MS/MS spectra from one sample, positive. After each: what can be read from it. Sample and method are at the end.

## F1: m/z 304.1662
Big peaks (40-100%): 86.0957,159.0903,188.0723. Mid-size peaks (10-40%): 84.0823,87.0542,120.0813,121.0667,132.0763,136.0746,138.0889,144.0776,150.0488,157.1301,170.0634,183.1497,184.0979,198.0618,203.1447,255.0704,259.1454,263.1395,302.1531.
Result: Tentative composition C16H22N3O3+. This scan alone may not settle the call. RT 2.3 min.

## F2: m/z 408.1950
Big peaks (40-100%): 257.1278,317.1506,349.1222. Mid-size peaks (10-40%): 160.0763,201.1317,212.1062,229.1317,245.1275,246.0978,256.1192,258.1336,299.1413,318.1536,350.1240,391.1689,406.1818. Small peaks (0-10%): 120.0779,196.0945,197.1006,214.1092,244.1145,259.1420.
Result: Tentative composition C20H30N3O4S+. (p = 0.57). RT 2.7 min.
Fragment ions: 160.0763: C10H10NO+; 244.1145: C15H18NS+ (C5H12N2O4 lost); 245.1275: C14H17N2O2+ (C6H13NO2S lost); 257.1278: C15H17N2O2+ (C5H13NO2S lost); 299.1413: C14H23N2O3S+ (C6H7NO lost); 317.1506: C17H21N2O4+ (C3H9NS lost); 349.1222: C17H21N2O4S+ (C3H9N lost); 391.1689: C20H27N2O4S+ (NH3 lost)

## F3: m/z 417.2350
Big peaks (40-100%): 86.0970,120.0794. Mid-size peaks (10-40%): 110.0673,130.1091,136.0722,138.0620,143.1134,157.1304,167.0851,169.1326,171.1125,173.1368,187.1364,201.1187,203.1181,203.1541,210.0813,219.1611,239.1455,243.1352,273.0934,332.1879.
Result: Tentative composition C18H33N4O7+. The call may need more than this one scan. RT 2.4 min.

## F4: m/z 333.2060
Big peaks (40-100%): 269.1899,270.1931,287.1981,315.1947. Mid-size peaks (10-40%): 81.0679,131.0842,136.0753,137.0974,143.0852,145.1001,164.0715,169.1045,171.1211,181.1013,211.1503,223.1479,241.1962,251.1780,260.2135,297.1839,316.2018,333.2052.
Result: Likely formula C20H28O4 ([M+H]+, ion C20H29O4+). RT 2.7 min.

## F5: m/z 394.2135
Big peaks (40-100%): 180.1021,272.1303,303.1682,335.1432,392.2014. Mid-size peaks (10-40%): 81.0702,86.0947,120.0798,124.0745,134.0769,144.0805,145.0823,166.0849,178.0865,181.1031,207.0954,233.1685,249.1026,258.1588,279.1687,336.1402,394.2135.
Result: Fragments with one fitting formula: 144.0805 C10H10N+, 81.0702 C6H9+. No formula scored well. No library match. RT 2.7 min.

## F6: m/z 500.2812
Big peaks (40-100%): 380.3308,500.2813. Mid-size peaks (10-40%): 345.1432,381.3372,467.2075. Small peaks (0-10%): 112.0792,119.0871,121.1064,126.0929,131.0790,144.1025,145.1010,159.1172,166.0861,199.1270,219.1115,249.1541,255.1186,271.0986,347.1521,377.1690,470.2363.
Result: Fragments with one fitting formula: 159.1172 C12H15+, 145.1010 C11H13+, 144.1025 C7H14NO2+. No formula scored well. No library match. RT 3.0 min.

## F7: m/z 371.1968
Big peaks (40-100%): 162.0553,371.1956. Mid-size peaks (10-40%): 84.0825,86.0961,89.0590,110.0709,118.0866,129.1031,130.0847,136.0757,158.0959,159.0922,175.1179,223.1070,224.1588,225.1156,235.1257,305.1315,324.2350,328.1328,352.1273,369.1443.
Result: Tentative composition C21H27N2O4+. (p = 0.53). RT 2.4 min.
Fragment ions: 86.0961: C5H12N+; 118.0866: C5H12NO2+; 129.1031: C6H13N2O+; 136.0757: C8H10NO+; 158.0959: C11H12N+; 159.0922: C10H11N2+; 162.0553: C9H8NO2+; 223.1070: C11H15N2O3+ (C10H12O lost); 225.1156: C15H15NO+•; 371.1956: precursor

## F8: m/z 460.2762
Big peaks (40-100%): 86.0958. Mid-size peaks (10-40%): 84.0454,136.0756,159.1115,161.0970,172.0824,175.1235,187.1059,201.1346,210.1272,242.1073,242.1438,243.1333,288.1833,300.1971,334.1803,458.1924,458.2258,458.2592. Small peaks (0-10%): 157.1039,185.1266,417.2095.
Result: Fragments with one fitting formula: 136.0756 C8H10NO+, 86.0958 C5H12N+. Commonly read as 136.0756 (tyrosine immonium), 86.0958 (leucine or isoleucine immonium), though other structures fit. No formula scored well. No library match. RT 2.3 min.

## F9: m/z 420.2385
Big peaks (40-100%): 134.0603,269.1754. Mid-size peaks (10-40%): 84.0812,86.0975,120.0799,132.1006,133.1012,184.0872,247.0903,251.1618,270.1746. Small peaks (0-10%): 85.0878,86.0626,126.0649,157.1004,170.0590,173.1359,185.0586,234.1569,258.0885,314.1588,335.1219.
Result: Fragments with one fitting formula: 133.1012 C10H13+, 84.0812 C5H10N+. No formula scored well. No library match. RT 2.4 min.

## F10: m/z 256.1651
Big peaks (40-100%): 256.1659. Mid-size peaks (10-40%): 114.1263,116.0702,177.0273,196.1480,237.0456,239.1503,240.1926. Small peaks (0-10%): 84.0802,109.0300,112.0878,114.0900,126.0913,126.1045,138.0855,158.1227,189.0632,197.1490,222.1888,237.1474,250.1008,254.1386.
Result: Fragments with one fitting formula: 126.0913 C7H12NO+, 116.0702 C5H10NO2+, 84.0802 C5H10N+. Commonly read as 84.0802 (lysine or pipecolate immonium), though other structures fit. No formula scored well. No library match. RT 2.4 min.

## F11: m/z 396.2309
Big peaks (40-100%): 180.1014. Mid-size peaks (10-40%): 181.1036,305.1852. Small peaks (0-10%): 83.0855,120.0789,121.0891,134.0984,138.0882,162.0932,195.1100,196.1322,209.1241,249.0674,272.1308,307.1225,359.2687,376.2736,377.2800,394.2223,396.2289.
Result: Ranked ion formulas (unconfirmed): C20H34N3O3S+ 0.10. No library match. RT 2.7 min.

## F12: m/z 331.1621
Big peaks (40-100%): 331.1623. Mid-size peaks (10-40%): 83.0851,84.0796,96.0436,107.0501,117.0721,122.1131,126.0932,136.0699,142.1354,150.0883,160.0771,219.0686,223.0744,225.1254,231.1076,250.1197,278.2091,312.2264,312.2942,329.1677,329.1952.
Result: Tentative composition C16H24N2NaO4+. This ion alone may not settle the call. RT 2.7 min.

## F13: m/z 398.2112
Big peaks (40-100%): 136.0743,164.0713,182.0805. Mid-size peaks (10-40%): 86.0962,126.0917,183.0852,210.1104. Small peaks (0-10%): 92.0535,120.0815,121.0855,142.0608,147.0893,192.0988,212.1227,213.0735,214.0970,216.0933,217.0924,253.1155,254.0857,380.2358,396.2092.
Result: Fragments with one fitting formula: 142.0608 C5H8N3O2+, 126.0917 C7H12NO+, 121.0855 C5H13O3+, 86.0962 C5H12N+. No formula scored well. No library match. RT 2.5 min.

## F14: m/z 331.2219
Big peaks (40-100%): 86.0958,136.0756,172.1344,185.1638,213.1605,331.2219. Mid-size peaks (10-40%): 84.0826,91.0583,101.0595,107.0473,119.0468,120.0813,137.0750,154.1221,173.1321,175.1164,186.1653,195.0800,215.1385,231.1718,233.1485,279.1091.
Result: Tentative composition C16H31N2O5+. The call may need more than this one scan. (p = 0.79). RT 2.3 min.
Chance of each structure for C16H30N2O5 [M+H]+: NC(CCCCNC(=O)CCCCCCCCC(=O)O)C(=O)O (in silico), p=0.08; NCCCCC(NC(=O)CCCCCCCCC(=O)O)C(=O)O (in silico), p=0.05; something else, p=0.87
Fragment ions: 86.0958: C5H12N+; 101.0595: C5H9O2+; 120.0813: C8H10N+; 136.0756: C8H10NO+ (C8H21NO4 lost); 154.1221: C9H16NO+ (C7H15NO4 lost); 173.1321: C13H17+ (C3H14N2O5 lost); 185.1638: C10H21N2O+ (C6H10O4 lost); 213.1605: C11H21N2O2+ (C5H10O3 lost); 215.1385: C10H19N2O3+ (C6H12O2 lost); 331.2219: precursor

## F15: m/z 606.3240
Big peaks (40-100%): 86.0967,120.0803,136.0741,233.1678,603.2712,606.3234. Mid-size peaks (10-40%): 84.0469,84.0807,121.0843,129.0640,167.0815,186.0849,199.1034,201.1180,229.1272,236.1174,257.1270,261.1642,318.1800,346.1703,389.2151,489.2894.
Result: Tentative composition C28H44N7O8+. (p = 0.63). RT 2.4 min.
Fragment ions: 84.0807: C5H10N+; 86.0967: C5H12N+; 120.0803: C8H10N+; 136.0741: C6H8N4+•; 167.0815: C8H11N2O2+; 199.1034: C4H15N4O5+; 229.1272: C7H15N7O2+•; 236.1174: C15H14N3+; 257.1270: C13H15N5O+•; 261.1642: C20H21+; 389.2151: C15H29N6O6+; 489.2894: C20H39N7O7+•; 606.3234: precursor

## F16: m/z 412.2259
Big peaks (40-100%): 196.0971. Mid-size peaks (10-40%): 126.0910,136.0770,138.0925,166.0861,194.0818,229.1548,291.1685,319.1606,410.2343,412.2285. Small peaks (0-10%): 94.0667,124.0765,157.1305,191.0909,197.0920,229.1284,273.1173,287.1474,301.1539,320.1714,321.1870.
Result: Fragments with one fitting formula: 126.0910 C7H12NO+. Ranked ion formulas (unconfirmed): C20H34N3O4S+ 0.11. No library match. RT 2.6 min.

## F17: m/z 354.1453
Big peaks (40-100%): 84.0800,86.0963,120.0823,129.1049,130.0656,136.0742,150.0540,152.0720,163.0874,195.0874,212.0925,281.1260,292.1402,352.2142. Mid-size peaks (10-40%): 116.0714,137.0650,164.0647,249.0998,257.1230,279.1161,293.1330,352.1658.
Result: Fragments with one fitting formula: 130.0656 C9H8N+, 86.0963 C5H12N+. Commonly read as 130.0656 (indole methylene), 86.0963 (leucine or isoleucine immonium), though other structures fit. No formula scored well. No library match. RT 2.4 min.

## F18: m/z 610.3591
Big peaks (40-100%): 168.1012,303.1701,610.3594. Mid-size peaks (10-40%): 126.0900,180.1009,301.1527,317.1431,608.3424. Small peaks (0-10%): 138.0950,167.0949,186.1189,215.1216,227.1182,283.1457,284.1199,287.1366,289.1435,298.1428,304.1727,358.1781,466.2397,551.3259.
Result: Tentative composition C33H48N5O6+. (p = 0.88). RT 2.9 min.
Chance of each structure: Urobilinogen, CCC1=C(C)C(Cc2[nH]c(Cc3[nH]c(CC4NC(=O)C(C)=C4CC)c(C)c3CCC(=O)O)c(CCC(=O)O)c2C)NC1=O as [M+NH4]+, p=0.30; CCC1=C(C)C(Cc2[nH]c(CC3=C(CCC(=O)O)C4(C)NC4(CC4NC(O)C(C)C4CC)N3)c(CCC(=O)O)c2C)=NC1=O as [M+H]+, p=0.10; CCC1=C(C)C(Cc2[nH]c(CC3=C(CCC(=O)O)C4(CN4)C(CC4NC(O)C(C)C4CC)N3)c(CCC(=O)O)c2C)=NC1=O as [M+H]+, p=0.05; something else, p=0.55
Fragment ions: 168.1012: C9H14NO2+; 227.1182: C14H15N2O+; 289.1435: C17H21O4+; 298.1428: C18H20NO3+; 303.1701: C17H23N2O3+; 610.3594: precursor

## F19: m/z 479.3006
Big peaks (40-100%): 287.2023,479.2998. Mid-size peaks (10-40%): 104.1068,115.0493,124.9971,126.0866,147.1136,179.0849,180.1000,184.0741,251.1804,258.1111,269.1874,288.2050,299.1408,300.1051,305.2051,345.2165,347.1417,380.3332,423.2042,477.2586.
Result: Tentative composition C27H43O7+. The call may need more than this one scan. Much of the strong signal is not assigned to this ion. RT 3.0 min.

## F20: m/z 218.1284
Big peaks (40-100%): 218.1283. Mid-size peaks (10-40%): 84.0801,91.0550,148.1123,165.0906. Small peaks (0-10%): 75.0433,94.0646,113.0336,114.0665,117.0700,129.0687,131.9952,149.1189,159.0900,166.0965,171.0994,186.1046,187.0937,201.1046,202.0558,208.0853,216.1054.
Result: Likely formula C12H15N3O ([M+H]+, ion C12H16N3O+). (p = 0.71). RT 2.4 min.
Fragment ions: 84.0801: C5H10N+ (C7H6N2O lost); 91.0550: C7H7+ (C5H9N3O lost); 94.0646: C6H8N+ (C6H8N2O lost); 114.0665: C4H8N3O+ (C8H8 lost); 117.0700: C9H9+ (C3H7N3O lost); 148.1123: C10H14N+ (C2H2N2O lost); 149.1189: C10H15N+•; 165.0906: C8H11N3O+•; 166.0965: C8H12N3O+ (C4H4 lost); 218.1283: precursor

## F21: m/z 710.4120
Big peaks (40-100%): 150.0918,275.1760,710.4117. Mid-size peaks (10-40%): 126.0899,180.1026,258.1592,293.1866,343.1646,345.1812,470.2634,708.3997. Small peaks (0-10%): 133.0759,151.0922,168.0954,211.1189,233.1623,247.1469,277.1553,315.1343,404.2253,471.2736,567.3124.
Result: Fragments with one fitting formula: 150.0918 C9H12NO+, 133.0759 C8H9N2+. No formula scored well. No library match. RT 3.0 min.

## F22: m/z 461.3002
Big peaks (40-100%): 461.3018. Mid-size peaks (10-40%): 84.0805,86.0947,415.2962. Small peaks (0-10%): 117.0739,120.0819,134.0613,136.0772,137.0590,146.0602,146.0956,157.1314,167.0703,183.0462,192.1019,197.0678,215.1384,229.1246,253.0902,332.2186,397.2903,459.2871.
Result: Fragments with one fitting formula: 84.0805 C5H10N+. Commonly read as 84.0805 (lysine or pipecolate immonium), though other structures fit. No formula scored well. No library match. RT 2.6 min.
